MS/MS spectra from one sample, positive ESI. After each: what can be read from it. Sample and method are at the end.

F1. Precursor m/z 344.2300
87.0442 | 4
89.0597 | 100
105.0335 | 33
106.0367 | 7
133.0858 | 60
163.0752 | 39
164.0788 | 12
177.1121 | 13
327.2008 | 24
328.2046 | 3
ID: [M+NH4]+ of C14H30O8; best candidate, uncertain: heptaethylene glycol, OCCOCCOCCOCCOCCOCCOCCO. Class: Organooxygen compounds. Eluted at 5.2 min.
Assigned peaks: m/z 87.0442 C4H7O2+; m/z 89.0597 C4H9O2+; m/z 105.0335 C7H5O+; m/z 133.0858 C6H13O3+; m/z 163.0752 C10H11O2+ (C4H23NO6 lost); m/z 177.1121 C8H17O4+ (C6H17NO4 lost); m/z 327.2008 C14H31O8+ (NH3 lost)
Chance of each structure for C14H30O8 [M+NH4]+: heptaethylene glycol, OCCOCCOCCOCCOCCOCCOCCO (0.61); not listed (0.39)

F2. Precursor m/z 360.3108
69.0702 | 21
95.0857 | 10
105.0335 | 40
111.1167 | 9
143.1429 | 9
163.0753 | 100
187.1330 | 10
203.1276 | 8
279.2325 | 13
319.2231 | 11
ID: C20H42NO4+; most likely C20H38O4 as [M+NH4]+. No structure assigned. Eluted at 5.3 min.

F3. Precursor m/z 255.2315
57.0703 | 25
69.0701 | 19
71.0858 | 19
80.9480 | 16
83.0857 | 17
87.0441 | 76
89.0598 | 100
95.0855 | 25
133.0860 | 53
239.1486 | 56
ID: C16H31O2+; most likely C16H30O2 as [M+H]+. No structure assigned. Eluted at 5.3 min.
Assigned peaks: m/z 57.0703 C4H9+ (C12H22O2 lost); m/z 69.0701 C5H9+ (C11H22O2 lost); m/z 71.0858 C5H11+ (C11H20O2 lost); m/z 83.0857 C6H11+ (C10H20O2 lost); m/z 87.0441 C4H7O2+ (C12H24 lost); m/z 95.0855 C7H11+ (C9H20O2 lost)

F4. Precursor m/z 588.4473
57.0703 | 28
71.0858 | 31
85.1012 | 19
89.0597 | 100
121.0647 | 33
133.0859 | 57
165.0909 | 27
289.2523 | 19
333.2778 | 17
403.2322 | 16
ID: [M+NH4]+ of C32H58O8; a weak lead is CCCCCCCCCCCCc1ccc(OCCOCCOCCOCCOCCOCCOCCO)cc1 or something close to it. Eluted at 5.3 min.
Assigned peaks: m/z 57.0703 C4H9+; m/z 71.0858 C5H11+; m/z 85.1012 C6H13+; m/z 121.0647 C8H9O+; m/z 165.0909 C10H13O2+; m/z 289.2523 C20H33O+; m/z 403.2322 C20H35O8+ (C12H27N lost)
Chance of each structure for C32H58O8 [M+NH4]+: CCCCCCCCCCCCc1ccc(OCCOCCOCCOCCOCCOCCOCCO)cc1 (0.09); CCCCCCCCCCC(C)c1ccc(OCCOCCOCCOCCOCCOCCOCCO)cc1 (in silico) (0.03); not listed (0.88)

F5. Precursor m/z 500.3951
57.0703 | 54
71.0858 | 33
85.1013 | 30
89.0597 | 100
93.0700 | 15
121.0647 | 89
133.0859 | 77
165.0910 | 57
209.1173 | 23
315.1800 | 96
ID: [M+NH4]+ of C28H50O6; a weak lead is CCCCCCCCCCCCc1ccc(OCCOCCOCCOCCOCCO)cc1 or something close to it. Class: Benzene and substituted derivatives. Eluted at 5.4 min.
Assigned peaks: m/z 57.0703 C4H9+; m/z 71.0858 C5H11+; m/z 85.1013 C6H13+; m/z 93.0700 C7H9+; m/z 121.0647 C8H9O+; m/z 165.0910 C10H13O2+; m/z 209.1173 C12H17O3+; m/z 315.1800 C16H27O6+ (C12H27N lost)
Chance of each structure for C28H50O6 [M+NH4]+: CCCCCCCCCCCCc1ccc(OCCOCCOCCOCCOCCO)cc1 (0.17); CCCCCCCCCC(C)(C)c1ccc(OCCOCCOCCOCCOCCO)cc1 (in silico) (0.05); not listed (0.78)

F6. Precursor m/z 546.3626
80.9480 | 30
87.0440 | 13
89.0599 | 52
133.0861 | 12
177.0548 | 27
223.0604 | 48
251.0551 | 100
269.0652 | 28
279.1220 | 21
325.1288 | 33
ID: C28H52NO9+; most likely C28H48O9 as [M+NH4]+. No structure assigned. Eluted at 5.6 min.
Assigned peaks: m/z 87.0440 C4H7O2+; m/z 89.0599 C4H9O2+; m/z 133.0861 C6H13O3+; m/z 177.0548 C10H9O3+; m/z 223.0604 C11H11O5+; m/z 251.0551 C12H11O6+; m/z 269.0652 C12H13O7+; m/z 279.1220 C15H19O5+

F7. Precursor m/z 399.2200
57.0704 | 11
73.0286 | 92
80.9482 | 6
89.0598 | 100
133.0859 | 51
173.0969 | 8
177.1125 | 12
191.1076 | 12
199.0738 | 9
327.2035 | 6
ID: C17H35O10+; most likely C17H34O10 as [M+H]+. No structure assigned. This scan alone may not settle the call. Eluted at 5.7 min.
Assigned peaks: m/z 57.0704 C4H9+; m/z 73.0286 C3H5O2+; m/z 89.0598 C4H9O2+; m/z 133.0859 C6H13O3+; m/z 173.0969 C12H13O+; m/z 177.1125 C8H17O4+; m/z 191.1076 C12H15O2+
Chance of each structure for C17H34O10 [M+H]+: O=COCCOCCOCCOCCOCCOCCOCCOCCO (in silico) (0.12); O=C(O)CCOCCOCCOCCOCCOCCOCCOCCO (0.11); not listed (0.77)

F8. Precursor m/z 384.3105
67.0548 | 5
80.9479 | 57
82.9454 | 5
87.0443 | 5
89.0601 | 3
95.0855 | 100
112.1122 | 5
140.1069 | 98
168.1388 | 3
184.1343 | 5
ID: Tentative composition C22H42NO4+. Eluted at 5.8 min.
Assigned peaks: m/z 67.0548 C5H7+; m/z 87.0443 C4H7O2+; m/z 95.0855 C7H11+; m/z 112.1122 C7H14N+; m/z 140.1069 C8H14NO+; m/z 184.1343 C10H18NO2+

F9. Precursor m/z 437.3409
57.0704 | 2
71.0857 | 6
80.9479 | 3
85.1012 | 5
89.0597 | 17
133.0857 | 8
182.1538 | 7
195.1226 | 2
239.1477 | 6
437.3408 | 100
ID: [M+H]+ of C30H44O2; a weak lead is 2-phytyl-1,4-naphthoquinone, CC(=CCC1=CC(=O)c2ccccc2C1=O)CCCC(C)CCCC(C)CCCC(C)C or something close to it. This scan alone may not settle the call. Eluted at 5.9 min.
Assigned peaks: m/z 57.0704 C4H9+; m/z 71.0857 C5H11+; m/z 85.1012 C6H13+; m/z 437.3408 precursor
Chance of each structure for C30H44O2 [M+H]+: 2-phytyl-1,4-naphthoquinone, CC(=CCC1=CC(=O)c2ccccc2C1=O)CCCC(C)CCCC(C)CCCC(C)C (0.60); not listed (0.40)

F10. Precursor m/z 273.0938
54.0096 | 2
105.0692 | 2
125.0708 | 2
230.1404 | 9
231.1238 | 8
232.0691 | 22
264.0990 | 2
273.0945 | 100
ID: Ion formula C10H18NaO7+; adduct and structure open. This ion alone may not settle the call. Eluted at 6.0 min.

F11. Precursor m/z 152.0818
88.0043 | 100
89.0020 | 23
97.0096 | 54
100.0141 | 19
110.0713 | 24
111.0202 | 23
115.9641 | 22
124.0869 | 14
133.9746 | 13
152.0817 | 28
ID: Tentative composition C7H10N3O+. Eluted at 6.7 min.

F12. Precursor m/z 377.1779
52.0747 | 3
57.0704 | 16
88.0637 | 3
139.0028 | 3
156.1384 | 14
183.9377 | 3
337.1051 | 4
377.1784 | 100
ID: Ion formula C15H30NaO9+; adduct and structure open. This ion alone may not settle the call. Eluted at 6.9 min.

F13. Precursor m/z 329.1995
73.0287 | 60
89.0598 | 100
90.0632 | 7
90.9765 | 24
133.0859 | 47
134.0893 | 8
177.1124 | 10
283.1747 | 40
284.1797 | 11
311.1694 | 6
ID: [M+NH4]+ of C13H26O8; best candidate, uncertain: O=COCCOCCOCCOCCOCCOCCO. What was isolated is the M+1 isotope of that ion. Eluted at 7.0 min.

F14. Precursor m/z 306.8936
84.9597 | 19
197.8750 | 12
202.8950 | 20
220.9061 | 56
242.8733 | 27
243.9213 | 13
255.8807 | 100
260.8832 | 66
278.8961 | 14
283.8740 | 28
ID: Likely inorganic or metal-containing ion. Eluted at 8.2 min.

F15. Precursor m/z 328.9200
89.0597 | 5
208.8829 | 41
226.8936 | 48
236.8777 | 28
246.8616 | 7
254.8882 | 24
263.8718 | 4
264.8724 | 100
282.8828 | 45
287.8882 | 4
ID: Likely inorganic or metal-containing ion. Eluted at 8.2 min.

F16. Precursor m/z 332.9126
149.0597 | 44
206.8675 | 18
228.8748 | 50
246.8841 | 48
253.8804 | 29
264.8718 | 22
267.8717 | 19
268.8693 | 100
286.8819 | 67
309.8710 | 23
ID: Likely inorganic or metal-containing ion. Eluted at 8.3 min.

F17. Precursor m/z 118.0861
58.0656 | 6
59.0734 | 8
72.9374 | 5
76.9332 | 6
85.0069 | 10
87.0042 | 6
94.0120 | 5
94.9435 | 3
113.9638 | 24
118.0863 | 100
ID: Tentative composition C5H12NO2+. Eluted at 8.4 min.

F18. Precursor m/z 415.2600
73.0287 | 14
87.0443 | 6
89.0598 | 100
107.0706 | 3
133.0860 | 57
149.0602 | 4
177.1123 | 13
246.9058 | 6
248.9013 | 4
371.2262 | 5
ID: Formula candidates: C22H40O5P+, score 0.69. Top candidate: [M+H]+ of C22H39O5P. Assuming C22H40O5P+: peaks explained: 149.0602 C9H9O2+, 87.0443 C4H7O2+, 73.0287 C3H5O2+. Eluted at 8.4 min.

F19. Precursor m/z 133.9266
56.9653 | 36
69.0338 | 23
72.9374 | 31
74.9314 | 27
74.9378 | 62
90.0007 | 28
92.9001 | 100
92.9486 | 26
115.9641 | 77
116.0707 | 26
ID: Likely inorganic or metal-containing ion. This scan alone may not settle the call. Eluted at 8.6 min.

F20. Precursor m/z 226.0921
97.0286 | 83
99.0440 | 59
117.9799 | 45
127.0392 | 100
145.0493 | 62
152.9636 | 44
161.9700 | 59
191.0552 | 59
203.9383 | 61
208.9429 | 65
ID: C7H16NO7+; most likely C7H12O7 as [M+NH4]+. No structure assigned. Some main peaks are unassigned, so the spectrum may be mixed. Eluted at 8.7 min.

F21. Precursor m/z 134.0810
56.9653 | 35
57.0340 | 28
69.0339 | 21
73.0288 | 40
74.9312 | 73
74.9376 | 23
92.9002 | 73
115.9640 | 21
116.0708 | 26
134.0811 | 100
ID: Ion formula C5H12NO3+; adduct and structure open. Some main peaks are unassigned, so the spectrum may be mixed. Eluted at 9.5 min.

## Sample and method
Source given for the study: environmental samples
Instrument: Q Exactive
Preparation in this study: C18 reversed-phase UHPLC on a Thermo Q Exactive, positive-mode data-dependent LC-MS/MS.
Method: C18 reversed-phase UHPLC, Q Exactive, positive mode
Title: EMP 500 Metabolomics
Tags: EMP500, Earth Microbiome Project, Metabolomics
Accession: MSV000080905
